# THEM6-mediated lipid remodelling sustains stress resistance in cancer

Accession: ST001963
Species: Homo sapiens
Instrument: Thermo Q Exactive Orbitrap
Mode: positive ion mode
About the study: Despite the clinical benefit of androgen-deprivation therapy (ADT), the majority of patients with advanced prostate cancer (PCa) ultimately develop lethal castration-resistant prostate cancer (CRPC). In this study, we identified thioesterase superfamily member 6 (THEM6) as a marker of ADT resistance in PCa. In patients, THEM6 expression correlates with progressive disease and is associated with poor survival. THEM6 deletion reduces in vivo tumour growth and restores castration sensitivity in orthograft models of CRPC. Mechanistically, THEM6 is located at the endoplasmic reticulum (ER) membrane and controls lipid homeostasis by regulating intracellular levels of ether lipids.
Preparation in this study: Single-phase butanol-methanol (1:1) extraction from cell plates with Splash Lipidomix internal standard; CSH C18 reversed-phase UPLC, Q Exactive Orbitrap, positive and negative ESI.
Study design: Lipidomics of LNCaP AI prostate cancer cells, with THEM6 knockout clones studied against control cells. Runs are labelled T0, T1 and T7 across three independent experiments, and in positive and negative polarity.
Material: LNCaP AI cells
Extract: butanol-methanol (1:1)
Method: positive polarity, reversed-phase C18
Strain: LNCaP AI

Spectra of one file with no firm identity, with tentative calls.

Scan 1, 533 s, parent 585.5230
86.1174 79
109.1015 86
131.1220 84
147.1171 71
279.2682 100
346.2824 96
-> Ion formula probably C39H69O3+. Another ion of the same compound would help confirm this. Much of the strong signal is not assigned to this ion.

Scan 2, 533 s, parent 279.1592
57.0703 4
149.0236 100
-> Tentatively MEHP, CCCCC(CC)COC(=O)c1ccccc1C(=O)O (C16H22O4, [M+H]+).
Candidates for C16H22O4 [M+H]+, with the chance of each: MEHP, CCCCC(CC)COC(=O)c1ccccc1C(=O)O (0.65); Octyl hydrogen phthalate, CCCCCCCCOC(=O)c1ccccc1C(=O)O (0.04); none of these (0.31)
Fragment ions: 57.0703 C4H9+; 149.0236 C8H5O3+

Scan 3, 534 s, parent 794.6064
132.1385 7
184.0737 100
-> Likely formula C46H84NO7P ([M+H]+, ion C46H85NO7P+).
Fragment ions: 132.1385 C7H18NO+; 184.0737 C5H15NO4P+

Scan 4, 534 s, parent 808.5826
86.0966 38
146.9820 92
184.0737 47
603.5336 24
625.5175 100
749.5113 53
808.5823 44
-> Likely formula C44H84NO8P ([M+Na]+, ion C44H84NNaO8P+).
Fragment ions: 86.0966 C5H12N+; 146.9820 C2H5NaO4P+; 749.5113 C41H75NaO8P+ (C3H9N lost); 808.5823 C44H84NNaO8P+ precursor

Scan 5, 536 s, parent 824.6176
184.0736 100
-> Ion formula probably C47H87NO8P+.
Fragment ions: 184.0736 C5H15NO4P+

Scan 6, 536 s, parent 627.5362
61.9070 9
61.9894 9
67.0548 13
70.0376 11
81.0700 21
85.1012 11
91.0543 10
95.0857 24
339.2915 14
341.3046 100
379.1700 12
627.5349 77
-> Ion formula probably C41H71O4+.
Fragment ions: 67.0548 C5H7+; 81.0700 C6H9+; 85.1012 C6H13+; 91.0543 C7H7+; 95.0857 C7H11+; 339.2915 C21H39O3+; 341.3046 C21H41O3+; 627.5349 C41H71O4+ precursor

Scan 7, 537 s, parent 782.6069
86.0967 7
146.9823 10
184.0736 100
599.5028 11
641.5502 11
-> Ion formula probably C45H85NO7P+.
Fragment ions: 86.0967 C5H12N+; 184.0736 C5H15NO4P+; 599.5028 C39H67O4+; 641.5502 C42H73O4+

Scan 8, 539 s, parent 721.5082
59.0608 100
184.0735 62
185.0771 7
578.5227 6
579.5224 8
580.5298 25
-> Ion formula probably C44H70N2O4P+. Another ion of the same compound would help confirm this.
Fragment ions: 59.0608 C2H7N2+; 184.0735 C5H15NO4P+
